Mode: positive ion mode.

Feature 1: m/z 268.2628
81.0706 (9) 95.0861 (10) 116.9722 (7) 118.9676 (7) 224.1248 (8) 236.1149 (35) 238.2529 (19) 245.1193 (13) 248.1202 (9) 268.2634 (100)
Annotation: The ion is C17H34NO+. This scan alone may not settle the call. Observed at 5.1 min.

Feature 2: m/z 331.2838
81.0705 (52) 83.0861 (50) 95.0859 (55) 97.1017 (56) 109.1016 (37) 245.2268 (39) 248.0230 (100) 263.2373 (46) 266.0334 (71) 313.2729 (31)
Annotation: Ion C19H39O4+, likely [M+H]+ of C19H38O4; structure open. Likely class: Fatty Acyls. (p = 0.99). Observed at 5.9 min.
Assigned peaks: 81.0705 C6H9+ | 83.0861 C6H11+ | 95.0859 C7H11+ | 97.1017 C7H13+ | 109.1016 C8H13+ | 245.2268 C18H29+ (CH10O4 lost) | 263.2373 C18H31O+ (CH8O3 lost)
Candidates for C19H38O4 [M+H]+, with the chance of each: methyl 10,18-dihydroxyoctadecanoate, COC(=O)CCCCCCCCC(O)CCCCCCCCO: 0.11 | methyl 9,18-dihydroxyoctadecanoate, COC(=O)CCCCCCCC(O)CCCCCCCCCO: 0.06 | other: 0.83

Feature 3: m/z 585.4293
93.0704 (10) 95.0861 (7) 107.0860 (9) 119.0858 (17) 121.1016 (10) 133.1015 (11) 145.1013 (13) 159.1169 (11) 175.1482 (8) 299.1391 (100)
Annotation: The ion is C40H57O3+. Much of the strong signal is not assigned to this ion. Observed at 8.2 min.

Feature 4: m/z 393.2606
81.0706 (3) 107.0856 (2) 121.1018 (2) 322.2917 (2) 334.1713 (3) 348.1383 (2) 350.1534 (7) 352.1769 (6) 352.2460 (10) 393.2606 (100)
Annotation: The ion is C21H38NaO5+. This ion alone may not settle the call. Observed at 6.3 min.

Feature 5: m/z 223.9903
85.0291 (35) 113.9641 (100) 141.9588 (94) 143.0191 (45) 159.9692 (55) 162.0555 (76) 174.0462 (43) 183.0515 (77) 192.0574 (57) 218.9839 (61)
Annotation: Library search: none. No formula scored well. Observed at 0.3 min.

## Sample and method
Organism: Mus musculus
Instrument: Q Exactive
Preparation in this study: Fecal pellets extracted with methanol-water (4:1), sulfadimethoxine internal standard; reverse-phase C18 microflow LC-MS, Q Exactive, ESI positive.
Time: day 0
Health: healthy
Method: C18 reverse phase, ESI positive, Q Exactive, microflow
Treatment: normal diet (control)
Material: feces
Extract: methanol-water (4:1)
Diet phase: returned to normal diet
Title: 09182020 Mouse diet study microflow
Keywords: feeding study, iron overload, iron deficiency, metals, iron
